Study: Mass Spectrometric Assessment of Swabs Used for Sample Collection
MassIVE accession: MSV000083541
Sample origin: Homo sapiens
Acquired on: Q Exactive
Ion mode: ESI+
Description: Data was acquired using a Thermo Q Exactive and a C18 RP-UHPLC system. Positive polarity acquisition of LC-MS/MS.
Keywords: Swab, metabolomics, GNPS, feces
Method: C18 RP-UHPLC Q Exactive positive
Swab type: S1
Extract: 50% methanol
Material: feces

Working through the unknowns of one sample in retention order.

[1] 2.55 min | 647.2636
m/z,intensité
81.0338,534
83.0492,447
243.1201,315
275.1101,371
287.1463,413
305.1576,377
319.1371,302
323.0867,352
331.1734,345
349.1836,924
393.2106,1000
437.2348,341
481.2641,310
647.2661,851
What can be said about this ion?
Low-mass fragments fit 83.0492 C5H7O+, 81.0338 C5H5O+. Formula: undetermined. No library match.

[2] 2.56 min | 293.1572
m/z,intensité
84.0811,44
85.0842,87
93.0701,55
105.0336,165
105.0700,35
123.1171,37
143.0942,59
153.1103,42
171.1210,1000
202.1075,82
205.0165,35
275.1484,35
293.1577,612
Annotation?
Ranked ion formulas (unconfirmed): C17H25O2S+ 0.67. If C17H25O2S+: peaks explained: 171.1210 C10H19S+, 105.0336 C7H5O+, 93.0701 C7H9+. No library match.

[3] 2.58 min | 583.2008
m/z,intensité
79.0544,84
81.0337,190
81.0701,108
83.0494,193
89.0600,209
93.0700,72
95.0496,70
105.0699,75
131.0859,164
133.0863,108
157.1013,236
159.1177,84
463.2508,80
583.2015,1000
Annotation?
Low-mass fragments fit 157.1013 C12H13+, 131.0859 C10H11+, 105.0699 C8H9+, 95.0496 C6H7O+, 93.0700 C7H9+, 89.0600 C4H9O2+, 83.0494 C5H7O+, 81.0701 C6H9+, 81.0337 C5H5O+, 79.0544 C6H7+. Formula: undetermined. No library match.

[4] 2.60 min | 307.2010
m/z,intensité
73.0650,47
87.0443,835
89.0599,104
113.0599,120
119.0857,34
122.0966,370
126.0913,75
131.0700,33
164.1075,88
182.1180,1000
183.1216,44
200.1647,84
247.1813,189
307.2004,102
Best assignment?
Likely formula C17H26N2O3 ([M+H]+, ion C17H27N2O3+).
Peak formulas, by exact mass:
- 307.2004 = precursor
- 247.1813 = C15H23N2O+ (C2H4O2 lost)
- 200.1647 = C11H22NO2+
- 182.1180 = C10H16NO2+
- 164.1075 = C10H14NO+
- 126.0913 = C7H12NO+
- 122.0966 = C8H12N+
- 113.0599 = C6H9O2+
- 87.0443 = C4H7O2+
- 73.0650 = C4H9O+

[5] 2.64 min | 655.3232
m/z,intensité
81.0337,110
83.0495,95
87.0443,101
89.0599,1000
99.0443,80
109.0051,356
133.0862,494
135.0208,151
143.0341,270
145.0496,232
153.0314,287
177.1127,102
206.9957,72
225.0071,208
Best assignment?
Low-mass fragments fit 145.0496 C6H9O4+, 143.0341 C6H7O4+, 99.0443 C5H7O2+, 89.0599 C4H9O2+, 87.0443 C4H7O2+, 83.0495 C5H7O+, 81.0337 C5H5O+. Formula: undetermined. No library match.

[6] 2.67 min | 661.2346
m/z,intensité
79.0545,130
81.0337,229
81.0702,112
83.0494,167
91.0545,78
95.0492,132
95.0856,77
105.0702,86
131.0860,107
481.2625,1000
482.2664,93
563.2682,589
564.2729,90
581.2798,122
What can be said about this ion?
Losses from the precursor: SO3 to 581.2798. Low-mass fragments fit 131.0860 C10H11+, 105.0702 C8H9+, 95.0856 C7H11+, 95.0492 C6H7O+, 91.0545 C7H7+, 83.0494 C5H7O+, 81.0702 C6H9+, 81.0337 C5H5O+, 79.0545 C6H7+. Formula: undetermined. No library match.

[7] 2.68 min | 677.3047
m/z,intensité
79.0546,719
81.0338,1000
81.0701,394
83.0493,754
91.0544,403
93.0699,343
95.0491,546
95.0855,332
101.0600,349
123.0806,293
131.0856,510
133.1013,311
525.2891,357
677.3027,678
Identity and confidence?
Low-mass fragments fit 131.0856 C10H11+, 123.0806 C8H11O+, 101.0600 C5H9O2+, 95.0855 C7H11+, 95.0491 C6H7O+, 93.0699 C7H9+, 91.0544 C7H7+, 83.0493 C5H7O+, 81.0701 C6H9+, 81.0338 C5H5O+, 79.0546 C6H7+. Ranked ion formulas (unconfirmed): C37H45N2O10+ 0.09. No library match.

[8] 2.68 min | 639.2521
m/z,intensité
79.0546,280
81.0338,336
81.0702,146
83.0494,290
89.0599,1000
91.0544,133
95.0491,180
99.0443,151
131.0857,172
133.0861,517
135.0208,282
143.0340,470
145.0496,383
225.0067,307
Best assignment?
Low-mass fragments fit 143.0340 C6H7O4+, 131.0857 C10H11+, 99.0443 C5H7O2+, 95.0491 C6H7O+, 91.0544 C7H7+, 89.0599 C4H9O2+, 83.0494 C5H7O+, 81.0702 C6H9+, 81.0338 C5H5O+, 79.0546 C6H7+. Formula: undetermined. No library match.

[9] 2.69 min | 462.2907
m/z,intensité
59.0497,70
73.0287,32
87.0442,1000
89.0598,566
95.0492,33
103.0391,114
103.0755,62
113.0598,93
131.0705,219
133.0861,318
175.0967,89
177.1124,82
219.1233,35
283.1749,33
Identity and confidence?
Tentatively OCCOCCOCCOCCOCCOCCOCCOCCOCCOCO or a related isomer (C19H40O11, [M+NH4]+).
Peak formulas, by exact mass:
- 175.0967 = C8H15O4+
- 131.0705 = C6H11O3+
- 113.0598 = C6H9O2+
- 103.0755 = C5H11O2+
- 103.0391 = C4H7O3+
- 89.0598 = C4H9O2+
- 87.0442 = C4H7O2+
- 59.0497 = C3H7O+

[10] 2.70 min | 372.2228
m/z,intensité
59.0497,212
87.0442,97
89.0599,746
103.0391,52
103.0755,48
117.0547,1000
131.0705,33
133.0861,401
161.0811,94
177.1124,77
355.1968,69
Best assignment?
[M+NH4]+ of C15H30O9, probably COC(=O)COCCOCCOCCOCCOCCOCCO. Likely class: Carboxylic acids and derivatives.
Peak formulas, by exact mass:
- 355.1968 = C15H31O9+ (NH3 lost)
- 161.0811 = C7H13O4+
- 117.0547 = C5H9O3+
- 103.0755 = C5H11O2+
- 103.0391 = C4H7O3+
- 89.0599 = C4H9O2+
- 87.0442 = C4H7O2+
- 59.0497 = C3H7O+
Chance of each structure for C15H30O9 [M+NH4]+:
- 0.72 COC(=O)COCCOCCOCCOCCOCCOCCO
- 0.05 O=C(O)CCOCCOCCOCCOCCOCCOCCO
- 0.23 other

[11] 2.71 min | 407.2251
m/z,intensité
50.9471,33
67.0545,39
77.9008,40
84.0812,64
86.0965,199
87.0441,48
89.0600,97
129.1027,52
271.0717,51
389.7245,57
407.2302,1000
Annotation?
Low-mass fragments fit 129.1027 C6H13N2O+, 89.0600 C4H9O2+, 87.0441 C4H7O2+, 86.0965 C5H12N+, 84.0812 C5H10N+, 67.0545 C5H7+. Ranked ion formulas (unconfirmed): C15H31N6O7+ 0.14. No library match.

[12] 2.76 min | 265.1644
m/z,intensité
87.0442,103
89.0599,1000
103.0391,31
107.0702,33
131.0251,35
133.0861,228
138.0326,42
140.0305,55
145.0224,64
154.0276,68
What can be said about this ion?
Best ion formula, uncertain: C12H25O6+. Likely class: Organooxygen compounds.
Peak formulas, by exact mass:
- 89.0599 = C4H9O2+
- 87.0442 = C4H7O2+
Chance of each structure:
- 0.30 Hexaethylene glycol, OCCOCCOCCOCCOCCOCCO as [M+H-H2O]+
- 0.23 18-Crown-6, C1COCCOCCOCCOCCOCCO1 as [M+H]+
- 0.47 other

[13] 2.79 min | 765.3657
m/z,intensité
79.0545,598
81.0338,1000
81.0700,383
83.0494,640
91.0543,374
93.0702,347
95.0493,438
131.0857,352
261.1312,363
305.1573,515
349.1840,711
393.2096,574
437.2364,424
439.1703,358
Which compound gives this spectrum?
Low-mass fragments fit 131.0857 C10H11+, 95.0493 C6H7O+, 93.0702 C7H9+, 91.0543 C7H7+, 83.0494 C5H7O+, 81.0700 C6H9+, 81.0338 C5H5O+, 79.0545 C6H7+. Formula: undetermined. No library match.

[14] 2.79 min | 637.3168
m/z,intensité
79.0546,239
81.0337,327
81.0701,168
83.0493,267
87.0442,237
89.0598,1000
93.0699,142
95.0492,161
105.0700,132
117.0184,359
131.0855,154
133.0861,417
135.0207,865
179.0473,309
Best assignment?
Low-mass fragments fit 131.0855 C10H11+, 117.0184 C4H5O4+, 105.0700 C8H9+, 95.0492 C6H7O+, 93.0699 C7H9+, 89.0598 C4H9O2+, 87.0442 C4H7O2+, 83.0493 C5H7O+, 81.0701 C6H9+, 81.0337 C5H5O+, 79.0546 C6H7+. Ranked ion formulas (unconfirmed): C31H50NaO12+ 0.12. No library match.

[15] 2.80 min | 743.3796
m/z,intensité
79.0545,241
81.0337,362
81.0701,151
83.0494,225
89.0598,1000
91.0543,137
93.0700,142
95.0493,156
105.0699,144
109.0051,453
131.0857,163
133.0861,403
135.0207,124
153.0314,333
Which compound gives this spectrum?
Low-mass fragments fit 131.0857 C10H11+, 105.0699 C8H9+, 95.0493 C6H7O+, 93.0700 C7H9+, 91.0543 C7H7+, 89.0598 C4H9O2+, 83.0494 C5H7O+, 81.0701 C6H9+, 81.0337 C5H5O+, 79.0545 C6H7+. Ranked ion formulas (unconfirmed): C35H60NaO15+ 0.15. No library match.
